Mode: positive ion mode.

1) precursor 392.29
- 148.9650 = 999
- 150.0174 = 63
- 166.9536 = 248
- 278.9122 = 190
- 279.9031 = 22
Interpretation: Reads as siloxane background ion. This scan alone may not settle the call. tR 3.7 min.

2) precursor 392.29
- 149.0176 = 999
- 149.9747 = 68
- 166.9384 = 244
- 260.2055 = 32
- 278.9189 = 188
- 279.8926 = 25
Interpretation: Reads as siloxane background ion. This scan alone may not settle the call. tR 3.7 min.

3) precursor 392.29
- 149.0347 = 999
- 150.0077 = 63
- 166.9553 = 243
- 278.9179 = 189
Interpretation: Reads as siloxane background ion. This scan alone may not settle the call. tR 3.7 min.

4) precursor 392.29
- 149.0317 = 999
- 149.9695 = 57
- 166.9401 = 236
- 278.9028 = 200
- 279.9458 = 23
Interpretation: Reads as siloxane background ion. This scan alone may not settle the call. tR 3.7 min.

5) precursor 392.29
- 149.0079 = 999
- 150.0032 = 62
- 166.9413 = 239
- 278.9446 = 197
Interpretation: Reads as siloxane background ion. This scan alone may not settle the call. tR 3.8 min.

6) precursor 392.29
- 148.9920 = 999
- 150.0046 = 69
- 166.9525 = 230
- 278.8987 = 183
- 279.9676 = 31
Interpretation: Reads as siloxane background ion. This scan alone may not settle the call. tR 3.8 min.

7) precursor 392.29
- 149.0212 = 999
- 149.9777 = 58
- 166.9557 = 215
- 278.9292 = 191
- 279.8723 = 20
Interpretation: Reads as siloxane background ion. This scan alone may not settle the call. tR 3.8 min.

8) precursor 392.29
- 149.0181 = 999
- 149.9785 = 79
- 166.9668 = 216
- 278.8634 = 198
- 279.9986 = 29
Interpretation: Reads as siloxane background ion. This scan alone may not settle the call. tR 3.8 min.

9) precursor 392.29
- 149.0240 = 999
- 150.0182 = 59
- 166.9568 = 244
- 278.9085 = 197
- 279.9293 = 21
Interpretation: Reads as siloxane background ion. This scan alone may not settle the call. tR 3.8 min.

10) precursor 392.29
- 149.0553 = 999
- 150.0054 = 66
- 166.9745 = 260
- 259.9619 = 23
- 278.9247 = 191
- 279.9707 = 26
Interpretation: Reads as siloxane background ion. This scan alone may not settle the call. tR 3.9 min.

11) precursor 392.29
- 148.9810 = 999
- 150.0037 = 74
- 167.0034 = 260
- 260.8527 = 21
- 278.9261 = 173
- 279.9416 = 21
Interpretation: Reads as siloxane background ion. This scan alone may not settle the call. tR 3.9 min.

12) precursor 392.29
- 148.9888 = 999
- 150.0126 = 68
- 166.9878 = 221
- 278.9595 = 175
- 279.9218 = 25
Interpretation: Reads as siloxane background ion. This scan alone may not settle the call. tR 3.9 min.

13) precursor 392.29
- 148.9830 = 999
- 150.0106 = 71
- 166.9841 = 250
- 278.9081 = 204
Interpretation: Reads as siloxane background ion. This scan alone may not settle the call. tR 3.9 min.

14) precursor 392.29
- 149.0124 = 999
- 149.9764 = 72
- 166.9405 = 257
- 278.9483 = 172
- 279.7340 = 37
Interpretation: Reads as siloxane background ion. This scan alone may not settle the call. tR 3.9 min.

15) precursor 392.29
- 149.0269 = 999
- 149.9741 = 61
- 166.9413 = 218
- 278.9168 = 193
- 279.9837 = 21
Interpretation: Reads as siloxane background ion. This scan alone may not settle the call. tR 4.0 min.

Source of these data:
Sample origin: Thalassiosira pseudonana
Mass spectrometer: Thermo Scientific LTQ FT Ultra
Method: reverse phase LC, LTQ FT Ultra, ESI positive
Extract: 90:10 water:acetonitrile
Data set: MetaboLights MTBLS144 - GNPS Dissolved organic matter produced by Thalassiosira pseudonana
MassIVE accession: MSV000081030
